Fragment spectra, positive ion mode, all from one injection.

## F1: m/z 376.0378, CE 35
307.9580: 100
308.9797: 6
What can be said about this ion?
Ion formula probably C15H17Cl3N3O2+. This scan alone may not settle the call. Much of the strong signal is not assigned to this ion. RT = 1400 s

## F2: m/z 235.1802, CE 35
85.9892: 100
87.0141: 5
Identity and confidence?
Ion formula probably C14H23N2O+. Much of the strong signal is not assigned to this ion. RT = 1398 s

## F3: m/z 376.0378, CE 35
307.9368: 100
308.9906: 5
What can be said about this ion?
Ion formula probably C15H17Cl3N3O2+. This scan alone may not settle the call. Much of the strong signal is not assigned to this ion. RT = 1398 s

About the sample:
Source given for the study: Cucurbita maxima
Mass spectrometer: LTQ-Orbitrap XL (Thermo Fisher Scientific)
Sample: treatment: boiled; isolate: KDRI2022_SE67_CM0001; tissue: fruit; organism: Cucurbita maxima
Title: LC-MS analysis of boiled squash
Repository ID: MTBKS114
